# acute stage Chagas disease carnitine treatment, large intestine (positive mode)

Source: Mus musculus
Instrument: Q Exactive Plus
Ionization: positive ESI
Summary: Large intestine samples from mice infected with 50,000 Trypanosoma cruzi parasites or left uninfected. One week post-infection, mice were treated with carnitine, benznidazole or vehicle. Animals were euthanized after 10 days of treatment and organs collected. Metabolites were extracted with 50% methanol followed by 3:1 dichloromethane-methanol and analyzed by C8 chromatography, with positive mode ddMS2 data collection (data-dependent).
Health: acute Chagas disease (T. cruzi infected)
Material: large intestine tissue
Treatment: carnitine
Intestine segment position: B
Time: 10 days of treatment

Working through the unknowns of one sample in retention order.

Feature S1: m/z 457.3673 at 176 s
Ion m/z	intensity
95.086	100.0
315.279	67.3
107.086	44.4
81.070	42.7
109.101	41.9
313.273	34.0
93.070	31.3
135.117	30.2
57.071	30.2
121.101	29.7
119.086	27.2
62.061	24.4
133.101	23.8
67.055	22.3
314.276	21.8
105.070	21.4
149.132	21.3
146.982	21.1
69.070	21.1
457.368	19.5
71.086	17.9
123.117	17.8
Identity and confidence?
Ion formula probably C30H49O3+. Confidence 0.65.
Ranked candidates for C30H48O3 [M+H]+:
- 0.17 Polpunonic acid, CC1C(=O)CCC2C1(C)CCC1C2(C)CCC2(C)C3CC(C)(C(=O)O)CCC3(C)CCC12C
- 0.04 Katonic acid, CC1(C(=O)O)CCC2(C)CCC3(C)C(=CCC4C5(C)CCC(O)C(C)(C)C5CCC43C)C2C1
- 0.04 28-oxoallobetulin, CC1(C)CCC23CCC4(C)C(CCC5C6(C)CCC(O)C(C)(C)C6CCC54C)C2C1OC3=O
- 0.75 something else
Peak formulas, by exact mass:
- 457.368 precursor
- 313.273 C19H37O3+
- 149.132 C11H17+
- 135.117 C10H15+
- 133.101 C10H13+
- 123.117 C9H15+
- 121.101 C9H13+
- 119.086 C9H11+
- 109.101 C8H13+
- 107.086 C8H11+
- 105.070 C8H9+
- 95.086 C7H11+
- 93.070 C7H9+
- 81.070 C6H9+
- 71.086 C5H11+
- 69.070 C5H9+
- 67.055 C5H7+
- 57.071 C4H9+

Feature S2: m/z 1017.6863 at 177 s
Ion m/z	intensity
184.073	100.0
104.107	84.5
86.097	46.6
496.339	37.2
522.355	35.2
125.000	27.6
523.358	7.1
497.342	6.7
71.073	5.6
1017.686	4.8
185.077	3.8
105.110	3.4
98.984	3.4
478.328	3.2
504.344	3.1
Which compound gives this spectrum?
Fragments with one fitting formula: 104.107 C5H14NO+, 86.097 C5H12N+.

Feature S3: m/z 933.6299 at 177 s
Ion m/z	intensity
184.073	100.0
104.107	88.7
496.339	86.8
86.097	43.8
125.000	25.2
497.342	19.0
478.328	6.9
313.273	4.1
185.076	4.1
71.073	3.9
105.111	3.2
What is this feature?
Fragments with one fitting formula: 104.107 C5H14NO+, 86.097 C5H12N+.

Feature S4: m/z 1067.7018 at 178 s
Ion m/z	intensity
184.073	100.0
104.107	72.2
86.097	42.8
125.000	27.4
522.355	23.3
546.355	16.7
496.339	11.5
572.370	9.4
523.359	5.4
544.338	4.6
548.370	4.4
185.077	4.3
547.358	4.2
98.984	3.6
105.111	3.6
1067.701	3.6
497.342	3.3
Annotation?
Tentatively the lipid LPC 19:2 (C27H52NO7P, [2M+H]+). Another ion of the same compound would help confirm this. Confidence 0.70.
Peak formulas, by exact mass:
- 1067.701 precursor
- 184.073 C5H15NO4P+
- 125.000 C2H6O4P+
- 104.107 C5H14NO+
- 86.097 C5H12N+

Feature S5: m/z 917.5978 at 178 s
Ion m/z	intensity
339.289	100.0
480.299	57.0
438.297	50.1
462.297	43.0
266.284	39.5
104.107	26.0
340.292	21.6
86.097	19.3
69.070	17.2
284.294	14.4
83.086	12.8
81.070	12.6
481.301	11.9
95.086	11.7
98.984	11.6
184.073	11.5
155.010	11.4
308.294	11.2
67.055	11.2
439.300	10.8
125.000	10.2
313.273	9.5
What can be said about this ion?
Ion formula probably C44H91N2O13P2+. Another ion of the same compound would help confirm this. Confidence 0.70.
Peak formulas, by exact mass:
- 462.297 C23H45NO6P+
- 438.297 C21H45NO6P+
- 339.289 C21H39O3+
- 313.273 C19H37O3+
- 308.294 C20H38NO+
- 284.294 C18H38NO+
- 266.284 C18H36N+
- 184.073 C5H15NO4P+
- 155.010 C3H8O5P+
- 125.000 C2H6O4P+
- 104.107 C5H14NO+
- 98.984 H4O4P+
- 95.086 C7H11+
- 86.097 C5H12N+
- 83.086 C6H11+
- 81.070 C6H9+
- 69.070 C5H9+
- 67.055 C5H7+

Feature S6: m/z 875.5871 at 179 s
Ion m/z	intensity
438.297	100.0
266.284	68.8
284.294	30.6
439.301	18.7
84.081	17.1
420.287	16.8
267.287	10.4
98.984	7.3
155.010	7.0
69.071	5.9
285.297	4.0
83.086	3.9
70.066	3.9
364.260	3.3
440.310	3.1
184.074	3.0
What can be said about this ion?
Ion formula probably C42H89N2O12P2+. Confidence 0.58.
Peak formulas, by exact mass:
- 438.297 C21H45NO6P+
- 420.287 C21H43NO5P+
- 284.294 C18H38NO+
- 266.284 C18H36N+
- 155.010 C3H8O5P+
- 98.984 H4O4P+
- 84.081 C5H10N+
- 69.071 C5H9+

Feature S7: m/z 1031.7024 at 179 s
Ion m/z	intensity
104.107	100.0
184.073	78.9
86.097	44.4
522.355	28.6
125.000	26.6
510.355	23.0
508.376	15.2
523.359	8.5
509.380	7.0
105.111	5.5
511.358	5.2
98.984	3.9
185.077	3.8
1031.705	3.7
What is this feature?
Fragments with one fitting formula: 104.107 C5H14NO+, 86.097 C5H12N+.

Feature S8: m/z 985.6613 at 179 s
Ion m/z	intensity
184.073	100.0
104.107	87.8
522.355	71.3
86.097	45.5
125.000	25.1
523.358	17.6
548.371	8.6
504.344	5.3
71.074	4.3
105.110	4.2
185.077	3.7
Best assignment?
Fragments with one fitting formula: 104.107 C5H14NO+, 86.097 C5H12N+.
